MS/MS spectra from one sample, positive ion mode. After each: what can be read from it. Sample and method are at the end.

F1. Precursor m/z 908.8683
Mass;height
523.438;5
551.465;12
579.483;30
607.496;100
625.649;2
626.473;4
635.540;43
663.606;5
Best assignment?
The ion is C57H114NO6+. Much of the strong signal is not assigned to this ion. Elutes at 29.7 min.

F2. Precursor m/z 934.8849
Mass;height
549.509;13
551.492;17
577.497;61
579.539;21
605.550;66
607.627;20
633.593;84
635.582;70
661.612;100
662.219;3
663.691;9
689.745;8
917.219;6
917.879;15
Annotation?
The ion is C59H116NO6+. Elutes at 29.6 min.

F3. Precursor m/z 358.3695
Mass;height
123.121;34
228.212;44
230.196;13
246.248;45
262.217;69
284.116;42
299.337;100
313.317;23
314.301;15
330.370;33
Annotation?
Ion formula probably C22H48NO2+. Elutes at 29.7 min.

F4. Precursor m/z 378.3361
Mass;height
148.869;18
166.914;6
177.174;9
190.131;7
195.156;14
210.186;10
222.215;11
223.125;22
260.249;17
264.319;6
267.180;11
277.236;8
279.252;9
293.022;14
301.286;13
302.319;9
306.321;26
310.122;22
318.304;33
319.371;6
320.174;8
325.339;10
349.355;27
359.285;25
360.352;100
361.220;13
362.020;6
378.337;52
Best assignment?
Ion formula probably C22H45NNaO2+. This ion alone may not settle the call. Much of the strong signal is not assigned to this ion. Elutes at 30.5 min.

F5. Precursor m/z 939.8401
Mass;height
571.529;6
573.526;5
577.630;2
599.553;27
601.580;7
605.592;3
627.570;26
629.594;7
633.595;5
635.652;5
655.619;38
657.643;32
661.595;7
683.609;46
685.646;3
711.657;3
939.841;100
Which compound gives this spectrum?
Ion formula probably C59H112NaO6+. This scan alone may not settle the call. Elutes at 29.6 min.

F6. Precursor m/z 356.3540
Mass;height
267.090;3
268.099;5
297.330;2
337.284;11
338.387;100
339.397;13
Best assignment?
The ion is C22H46NO2+. This scan alone may not settle the call. Much of the strong signal is not assigned to this ion. Elutes at 29.8 min.

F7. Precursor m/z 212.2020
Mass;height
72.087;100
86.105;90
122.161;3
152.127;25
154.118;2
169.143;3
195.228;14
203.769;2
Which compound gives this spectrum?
Ion formula probably C13H26NO+. Much of the strong signal is not assigned to this ion. Elutes at 29.9 min.

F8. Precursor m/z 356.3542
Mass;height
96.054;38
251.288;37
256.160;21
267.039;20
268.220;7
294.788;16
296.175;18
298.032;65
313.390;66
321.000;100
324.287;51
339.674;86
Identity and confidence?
The ion is C22H46NO2+. Much of the strong signal is not assigned to this ion. Elutes at 30.3 min.

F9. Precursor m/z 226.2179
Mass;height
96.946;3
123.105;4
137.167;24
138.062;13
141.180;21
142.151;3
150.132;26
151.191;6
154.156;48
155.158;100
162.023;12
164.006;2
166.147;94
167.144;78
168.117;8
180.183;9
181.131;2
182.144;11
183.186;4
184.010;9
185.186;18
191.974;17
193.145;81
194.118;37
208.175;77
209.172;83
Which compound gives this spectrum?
Ion formula probably C14H28NO+. This scan alone may not settle the call. Much of the strong signal is not assigned to this ion. Elutes at 30.4 min.

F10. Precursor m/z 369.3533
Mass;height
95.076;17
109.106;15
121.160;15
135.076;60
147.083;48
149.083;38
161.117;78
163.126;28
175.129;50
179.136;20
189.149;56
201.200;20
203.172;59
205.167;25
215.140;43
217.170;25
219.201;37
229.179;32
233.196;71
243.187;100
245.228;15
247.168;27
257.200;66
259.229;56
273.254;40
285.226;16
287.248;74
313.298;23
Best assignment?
The ion is C27H45+. This scan alone may not settle the call. Much of the strong signal is not assigned to this ion. Elutes at 29.7 min.

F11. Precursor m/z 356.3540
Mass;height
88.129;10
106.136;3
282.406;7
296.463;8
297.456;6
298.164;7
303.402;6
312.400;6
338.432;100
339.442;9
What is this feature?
The ion is C22H46NO2+. Much of the strong signal is not assigned to this ion. Elutes at 29.9 min.

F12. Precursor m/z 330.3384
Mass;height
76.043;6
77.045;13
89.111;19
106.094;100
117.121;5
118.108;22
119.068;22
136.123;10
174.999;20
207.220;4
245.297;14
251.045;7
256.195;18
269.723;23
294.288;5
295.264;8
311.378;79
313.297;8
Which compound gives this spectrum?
Ion formula probably C20H44NO2+. Much of the strong signal is not assigned to this ion. Elutes at 30.5 min.

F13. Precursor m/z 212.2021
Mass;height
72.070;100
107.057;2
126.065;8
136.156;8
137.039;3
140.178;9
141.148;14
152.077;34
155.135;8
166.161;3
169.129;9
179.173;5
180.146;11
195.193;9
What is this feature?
Ion formula probably C13H26NO+. Much of the strong signal is not assigned to this ion. Elutes at 30.4 min.

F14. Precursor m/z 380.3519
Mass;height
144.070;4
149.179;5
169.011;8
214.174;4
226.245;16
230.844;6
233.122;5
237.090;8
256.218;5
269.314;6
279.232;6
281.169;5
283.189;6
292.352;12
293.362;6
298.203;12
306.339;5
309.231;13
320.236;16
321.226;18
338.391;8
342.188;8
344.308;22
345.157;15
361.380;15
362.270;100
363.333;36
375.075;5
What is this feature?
Ion formula probably C22H47NNaO2+. This ion alone may not settle the call. Much of the strong signal is not assigned to this ion. Elutes at 30.3 min.

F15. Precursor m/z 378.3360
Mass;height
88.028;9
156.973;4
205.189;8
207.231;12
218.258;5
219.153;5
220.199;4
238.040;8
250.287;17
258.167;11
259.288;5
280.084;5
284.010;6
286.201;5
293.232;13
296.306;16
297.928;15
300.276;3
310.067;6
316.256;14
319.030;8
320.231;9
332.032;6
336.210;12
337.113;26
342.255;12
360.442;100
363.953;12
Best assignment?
Ion formula probably C22H45NNaO2+. This ion alone may not settle the call. Much of the strong signal is not assigned to this ion. Elutes at 29.7 min.

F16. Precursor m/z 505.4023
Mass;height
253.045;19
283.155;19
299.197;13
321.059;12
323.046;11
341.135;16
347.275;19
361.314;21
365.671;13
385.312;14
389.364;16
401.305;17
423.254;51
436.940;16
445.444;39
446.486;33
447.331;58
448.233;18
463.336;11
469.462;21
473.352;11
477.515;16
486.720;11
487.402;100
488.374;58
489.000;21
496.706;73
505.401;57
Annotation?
Ion formula probably C30H53N2O4+. This scan alone may not settle the call. Much of the strong signal is not assigned to this ion. Elutes at 29.8 min.

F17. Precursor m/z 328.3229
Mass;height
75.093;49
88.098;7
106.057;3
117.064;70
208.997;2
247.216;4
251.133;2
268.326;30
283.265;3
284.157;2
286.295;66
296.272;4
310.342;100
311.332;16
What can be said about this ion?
Ion formula probably C20H42NO2+. Much of the strong signal is not assigned to this ion. Elutes at 29.7 min.

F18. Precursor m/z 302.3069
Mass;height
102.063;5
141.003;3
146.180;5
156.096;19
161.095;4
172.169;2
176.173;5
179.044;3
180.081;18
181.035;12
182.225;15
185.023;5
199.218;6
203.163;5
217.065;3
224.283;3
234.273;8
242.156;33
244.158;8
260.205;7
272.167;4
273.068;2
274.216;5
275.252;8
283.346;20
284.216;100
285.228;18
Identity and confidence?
Ion formula probably C18H40NO2+. Much of the strong signal is not assigned to this ion. Elutes at 29.8 min.

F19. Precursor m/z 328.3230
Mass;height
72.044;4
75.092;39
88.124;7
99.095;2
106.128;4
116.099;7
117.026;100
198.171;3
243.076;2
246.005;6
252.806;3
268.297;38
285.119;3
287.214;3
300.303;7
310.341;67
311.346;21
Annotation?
Ion formula probably C20H42NO2+. Much of the strong signal is not assigned to this ion. Elutes at 30.5 min.

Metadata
Sample origin: Homo sapiens
Instrument: LTQ Orbitrap Velos
Study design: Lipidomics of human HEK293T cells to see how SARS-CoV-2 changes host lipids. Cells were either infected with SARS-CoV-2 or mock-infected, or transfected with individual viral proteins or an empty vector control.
This injection: time: 48 h; treatment: viral protein NSP1 plasmid; strain: HEK293T; material: cells
Data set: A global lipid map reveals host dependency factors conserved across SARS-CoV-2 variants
